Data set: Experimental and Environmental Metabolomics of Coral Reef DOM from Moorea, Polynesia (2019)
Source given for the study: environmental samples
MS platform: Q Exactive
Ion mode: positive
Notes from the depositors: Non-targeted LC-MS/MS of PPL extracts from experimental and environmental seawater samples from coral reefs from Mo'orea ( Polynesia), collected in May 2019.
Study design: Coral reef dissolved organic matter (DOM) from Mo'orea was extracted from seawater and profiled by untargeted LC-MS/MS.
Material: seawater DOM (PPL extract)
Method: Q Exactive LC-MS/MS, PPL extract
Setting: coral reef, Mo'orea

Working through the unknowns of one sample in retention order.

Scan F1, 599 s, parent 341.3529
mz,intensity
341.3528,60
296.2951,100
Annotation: Tentatively N-[3-(dimethylamino)propyl]hexadecanamide, CCCCCCCCCCCCCCCC(=O)NCCCN(C)C or a related isomer (C21H44N2O, [M+H]+).
Peaks: 296.2951 C19H38NO+; 341.3528 C21H45N2O+ (precursor)
Chance of each structure for C21H44N2O [M+H]+: N-[3-(dimethylamino)propyl]hexadecanamide, CCCCCCCCCCCCCCCC(=O)NCCCN(C)C 57%; something else 43%

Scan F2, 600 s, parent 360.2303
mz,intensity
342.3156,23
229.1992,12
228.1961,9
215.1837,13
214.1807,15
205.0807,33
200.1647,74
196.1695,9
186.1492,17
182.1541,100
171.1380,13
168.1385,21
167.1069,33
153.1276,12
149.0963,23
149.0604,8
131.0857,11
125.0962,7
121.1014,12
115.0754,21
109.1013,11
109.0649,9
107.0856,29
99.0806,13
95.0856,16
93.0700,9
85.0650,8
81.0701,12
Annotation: Small ions: 171.1380 C10H19O2+, 168.1385 C10H18NO+, 167.1069 C10H15O2+, 153.1276 C10H17O+, 149.0963 C10H13O+, 131.0857 C10H11+, 125.0962 C8H13O+, 121.1014 C9H13+, 115.0754 C6H11O2+, 109.1013 C8H13+, 109.0649 C7H9O+, 107.0856 C8H11+, 99.0806 C6H11O+, 95.0856 C7H11+, 93.0700 C7H9+, 85.0650 C5H9O+, 81.0701 C6H9+.

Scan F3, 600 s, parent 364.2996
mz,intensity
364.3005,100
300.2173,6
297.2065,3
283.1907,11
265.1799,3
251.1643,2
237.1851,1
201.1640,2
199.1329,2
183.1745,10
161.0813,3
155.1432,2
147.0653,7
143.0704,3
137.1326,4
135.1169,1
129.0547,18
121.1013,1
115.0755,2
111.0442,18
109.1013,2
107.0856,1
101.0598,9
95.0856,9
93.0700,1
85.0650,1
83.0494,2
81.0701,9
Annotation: Small ions: 161.0813 C7H13O4+, 155.1432 C10H19O+, 147.0653 C6H11O4+, 143.0704 C7H11O3+, 137.1326 C10H17+, 135.1169 C10H15+, 129.0547 C6H9O3+, 121.1013 C9H13+, 115.0755 C6H11O2+, 111.0442 C6H7O2+, 109.1013 C8H13+, 107.0856 C8H11+, 101.0598 C5H9O2+, 95.0856 C7H11+, 93.0700 C7H9+, 85.0650 C5H9O+, 83.0494 C5H7O+, 81.0701 C6H9+.

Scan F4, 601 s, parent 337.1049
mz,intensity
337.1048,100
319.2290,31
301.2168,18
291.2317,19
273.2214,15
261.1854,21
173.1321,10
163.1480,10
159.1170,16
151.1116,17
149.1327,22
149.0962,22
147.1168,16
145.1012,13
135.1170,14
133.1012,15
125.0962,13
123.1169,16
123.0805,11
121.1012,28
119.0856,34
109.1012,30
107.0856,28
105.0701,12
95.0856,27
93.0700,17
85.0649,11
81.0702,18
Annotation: Best ion formula, uncertain: C18H18NaO5+.
Peaks: 81.0702 C6H9+; 85.0649 C5H9O+; 93.0700 C7H9+; 95.0856 C7H11+; 105.0701 C8H9+; 107.0856 C8H11+; 109.1012 C8H13+; 119.0856 C9H11+; 121.1012 C9H13+; 123.0805 C8H11O+; 125.0962 C8H13O+; 133.1012 C10H13+; 135.1170 C10H15+; 145.1012 C11H13+; 147.1168 C11H15+; 149.0962 C10H13O+; 151.1116 C10H15O+; 159.1170 C12H15+; 337.1048 C18H18NaO5+ (precursor)

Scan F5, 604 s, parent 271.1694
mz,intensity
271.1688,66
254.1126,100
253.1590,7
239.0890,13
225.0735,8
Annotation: Ion formula C18H23O2+; adduct and structure open.

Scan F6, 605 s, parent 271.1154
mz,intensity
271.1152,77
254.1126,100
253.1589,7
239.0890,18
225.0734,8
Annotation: Losses from the precursor: CH4O to 239.0890. Ranked ion formulas (unconfirmed): C17H19OS+ 0.80; C11H20NaO6+ 0.15. If C17H19OS+: peaks explained: 239.0890 C16H15S+, 225.0734 C15H13S+.

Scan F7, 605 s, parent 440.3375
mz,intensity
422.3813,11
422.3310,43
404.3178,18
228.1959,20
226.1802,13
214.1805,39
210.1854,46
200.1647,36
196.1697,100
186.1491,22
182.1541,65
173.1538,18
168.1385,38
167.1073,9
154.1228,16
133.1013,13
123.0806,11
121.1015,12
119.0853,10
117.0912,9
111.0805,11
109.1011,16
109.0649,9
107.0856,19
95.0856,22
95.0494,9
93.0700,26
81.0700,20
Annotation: Best ion formula, uncertain: C25H46NO5+.
Peaks: 81.0700 C6H9+; 93.0700 C7H9+; 95.0494 C6H7O+; 95.0856 C7H11+; 107.0856 C8H11+; 109.0649 C7H9O+; 109.1011 C8H13+; 111.0805 C7H11O+; 117.0912 C6H13O2+; 119.0853 C9H11+; 121.1015 C9H13+; 123.0806 C8H11O+; 133.1013 C10H13+; 154.1228 C9H16NO+; 167.1073 C10H15O2+; 168.1385 C10H18NO+; 173.1538 C10H21O2+; 182.1541 C11H20NO+; 186.1491 C10H20NO2+; 196.1697 C12H22NO+; 200.1647 C11H22NO2+; 210.1854 C13H24NO+; 214.1805 C12H24NO2+; 226.1802 C13H24NO2+; 228.1959 C13H26NO2+

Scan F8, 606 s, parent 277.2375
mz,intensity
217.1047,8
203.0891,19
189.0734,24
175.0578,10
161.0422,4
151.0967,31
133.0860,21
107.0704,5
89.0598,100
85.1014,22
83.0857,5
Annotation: Likely 2-[2-(2-nonoxyethoxy)ethoxy]ethanol, CCCCCCCCCOCCOCCOCCO (C15H32O4, [M+H]+). Likely class: Organooxygen compounds.
Peaks: 83.0857 C6H11+; 85.1014 C6H13+ (piece *CCCCCC); 107.0704 C4H11O3+ (piece *OCCOCCO); 151.0967 C6H15O4+ (piece *OCCOCCOCCO)
Chance of each structure for C15H32O4 [M+H]+: 2-[2-(2-nonoxyethoxy)ethoxy]ethanol, CCCCCCCCCOCCOCCOCCO 70%; 2-[2-[2-(2-methyloctoxy)ethoxy]ethoxy]ethanol, CCCCCCC(C)COCCOCCOCCO 3%; something else 27%

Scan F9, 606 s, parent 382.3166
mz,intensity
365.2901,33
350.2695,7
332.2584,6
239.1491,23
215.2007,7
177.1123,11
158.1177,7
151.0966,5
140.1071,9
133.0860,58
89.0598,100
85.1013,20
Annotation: Tentatively 3,6,9,12,15-Pentaoxatetracosan-1-ol, CCCCCCCCCOCCOCCOCCOCCOCCO or a related isomer (C19H40O6, [M+NH4]+). Likely class: Organooxygen compounds.
Peaks: 85.1013 C6H13+; 89.0598 C4H9O2+; 133.0860 C6H13O3+; 151.0966 C6H15O4+; 158.1177 C8H16NO2+; 177.1123 C8H17O4+; 239.1491 C10H23O6+; 365.2901 C19H41O6+
Chance of each structure for C19H40O6 [M+NH4]+: 3,6,9,12,15-Pentaoxatetracosan-1-ol, CCCCCCCCCOCCOCCOCCOCCOCCO 18%; something else 82%

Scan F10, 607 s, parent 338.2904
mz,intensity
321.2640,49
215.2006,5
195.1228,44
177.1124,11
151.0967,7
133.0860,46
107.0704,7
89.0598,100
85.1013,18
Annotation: Losses from the precursor: NH3 to 321.2640. Small ions: 151.0967 C6H15O4+, 133.0860 C6H13O3+, 107.0704 C4H11O3+, 89.0598 C4H9O2+, 85.1013 C6H13+.

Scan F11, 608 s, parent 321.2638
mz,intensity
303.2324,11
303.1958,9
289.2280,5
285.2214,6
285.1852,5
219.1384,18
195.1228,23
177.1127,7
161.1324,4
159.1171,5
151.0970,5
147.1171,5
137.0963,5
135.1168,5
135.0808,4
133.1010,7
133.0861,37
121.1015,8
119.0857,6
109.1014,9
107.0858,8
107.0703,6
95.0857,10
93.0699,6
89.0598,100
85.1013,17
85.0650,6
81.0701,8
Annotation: Tentatively 2-[2-[2-(2-nonoxyethoxy)ethoxy]ethoxy]ethanol, CCCCCCCCCOCCOCCOCCOCCO or a related isomer (C17H36O5, [M+H]+). Likely class: Organooxygen compounds.
Peaks: 81.0701 C6H9+; 85.0650 C5H9O+; 85.1013 C6H13+; 93.0699 C7H9+; 95.0857 C7H11+; 107.0703 C4H11O3+; 107.0858 C8H11+; 109.1014 C8H13+; 119.0857 C9H11+; 121.1015 C9H13+; 133.1010 C10H13+; 135.0808 C9H11O+; 135.1168 C10H15+; 137.0963 C9H13O+; 147.1171 C11H15+; 151.0970 C6H15O4+; 159.1171 C12H15+; 161.1324 C12H17+; 195.1228 C8H19O5+
Chance of each structure for C17H36O5 [M+H]+: 2-[2-[2-(2-nonoxyethoxy)ethoxy]ethoxy]ethanol, CCCCCCCCCOCCOCCOCCOCCO 19%; something else 81%

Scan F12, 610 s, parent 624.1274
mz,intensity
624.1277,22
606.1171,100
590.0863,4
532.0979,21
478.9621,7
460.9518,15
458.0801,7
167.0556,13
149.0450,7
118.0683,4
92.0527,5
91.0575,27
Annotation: Losses from the precursor: H2O to 606.1171. Small ions: 149.0450 C5H9O5+.

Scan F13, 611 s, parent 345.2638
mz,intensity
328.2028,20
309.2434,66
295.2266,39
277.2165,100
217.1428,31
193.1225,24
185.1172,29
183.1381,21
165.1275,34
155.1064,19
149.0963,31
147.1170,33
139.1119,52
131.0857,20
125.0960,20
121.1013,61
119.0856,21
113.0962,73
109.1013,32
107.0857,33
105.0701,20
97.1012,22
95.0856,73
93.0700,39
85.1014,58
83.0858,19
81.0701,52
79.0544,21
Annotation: Tentatively the lipid FA 18:1;O3 methyl ester (C19H36O5, [M+H]+).
Peaks: 79.0544 C6H7+; 81.0701 C6H9+; 83.0858 C6H11+; 85.1014 C6H13+; 93.0700 C7H9+; 95.0856 C7H11+; 97.1012 C7H13+; 105.0701 C8H9+; 107.0857 C8H11+; 109.1013 C8H13+; 113.0962 C7H13O+; 119.0856 C9H11+; 121.1013 C9H13+; 125.0960 C8H13O+; 131.0857 C10H11+; 139.1119 C9H15O+; 147.1170 C11H15+; 149.0963 C10H13O+; 155.1064 C9H15O2+; 165.1275 C11H17O+; 183.1381 C11H19O2+; 185.1172 C10H17O3+; 217.1428 C11H21O4+; 277.2165 C18H29O2+; 295.2266 C18H31O3+; 309.2434 C19H33O3+

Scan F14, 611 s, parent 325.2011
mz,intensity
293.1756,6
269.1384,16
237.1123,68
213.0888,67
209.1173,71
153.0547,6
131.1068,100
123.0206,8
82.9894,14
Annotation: C18H29O5+; most likely C18H28O5 as [M+H]+. No structure assigned.
Peaks: 131.1068 C7H15O2+; 153.0547 C8H9O3+; 209.1173 C12H17O3+; 237.1123 C13H17O4+; 269.1384 C14H21O5+; 293.1756 C17H25O4+

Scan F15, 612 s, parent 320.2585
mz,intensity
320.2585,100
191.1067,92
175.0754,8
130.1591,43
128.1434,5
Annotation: Best ion formula, uncertain: C20H34NO2+. This scan alone may not settle the call.
Peaks: 128.1434 C8H18N+; 130.1591 C8H20N+; 175.0754 C11H11O2+; 191.1067 C12H15O2+; 320.2585 C20H34NO2+ (precursor)

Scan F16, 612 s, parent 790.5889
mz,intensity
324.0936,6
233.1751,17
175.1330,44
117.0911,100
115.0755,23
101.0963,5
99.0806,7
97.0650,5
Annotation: Likely CC(O)COC(C)COC(C)COC(C)COC(C)COC(C)COC(C)COC(C)COC(C)COC(C)COC(C)COC(C)COC(C)CO (C39H80O14, [M+NH4]+). Likely class: Organooxygen compounds.
Peaks: 97.0650 C6H9O+; 99.0806 C6H11O+; 101.0963 C6H13O+; 115.0755 C6H11O2+; 117.0911 C6H13O2+; 175.1330 C9H19O3+; 233.1751 C12H25O4+
Chance of each structure for C39H80O14 [M+NH4]+: CC(O)COC(C)COC(C)COC(C)COC(C)COC(C)COC(C)COC(C)COC(C)COC(C)COC(C)COC(C)COC(C)CO 76%; something else 24%

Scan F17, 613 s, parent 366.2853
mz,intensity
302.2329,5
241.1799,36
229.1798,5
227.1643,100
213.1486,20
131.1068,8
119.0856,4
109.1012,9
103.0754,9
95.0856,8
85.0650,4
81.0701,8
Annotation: Best ion formula, uncertain: C18H40NO6+. Another ion of the same compound would help confirm this.

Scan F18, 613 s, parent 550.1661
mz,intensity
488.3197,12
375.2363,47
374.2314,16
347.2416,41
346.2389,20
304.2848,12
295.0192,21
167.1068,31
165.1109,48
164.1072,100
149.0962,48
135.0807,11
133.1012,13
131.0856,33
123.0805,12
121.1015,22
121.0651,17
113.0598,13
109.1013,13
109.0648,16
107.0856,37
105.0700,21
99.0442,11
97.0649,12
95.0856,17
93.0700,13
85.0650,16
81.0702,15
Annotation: Small ions: 167.1068 C10H15O2+, 164.1072 C10H14NO+, 149.0962 C10H13O+, 135.0807 C9H11O+, 133.1012 C10H13+, 131.0856 C10H11+, 123.0805 C8H11O+, 121.1015 C9H13+, 121.0651 C8H9O+, 113.0598 C6H9O2+, 109.1013 C8H13+, 109.0648 C7H9O+, 107.0856 C8H11+, 105.0700 C8H9+, 99.0442 C5H7O2+, 97.0649 C6H9O+, 95.0856 C7H11+, 93.0700 C7H9+, 85.0650 C5H9O+, 81.0702 C6H9+.

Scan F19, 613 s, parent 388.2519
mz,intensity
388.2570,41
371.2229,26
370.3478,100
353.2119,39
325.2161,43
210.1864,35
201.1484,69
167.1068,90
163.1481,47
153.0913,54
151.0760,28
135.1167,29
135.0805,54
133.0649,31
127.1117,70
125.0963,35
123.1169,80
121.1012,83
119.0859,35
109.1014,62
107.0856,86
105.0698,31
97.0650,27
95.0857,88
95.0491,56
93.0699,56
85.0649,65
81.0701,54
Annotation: Small ions: 167.1068 C10H15O2+, 163.1481 C12H19+, 153.0913 C9H13O2+, 135.1167 C10H15+, 135.0805 C9H11O+, 127.1117 C8H15O+, 125.0963 C8H13O+, 123.1169 C9H15+, 121.1012 C9H13+, 119.0859 C9H11+, 109.1014 C8H13+, 107.0856 C8H11+, 105.0698 C8H9+, 97.0650 C6H9O+, 95.0857 C7H11+, 95.0491 C6H7O+, 93.0699 C7H9+, 85.0649 C5H9O+, 81.0701 C6H9+.
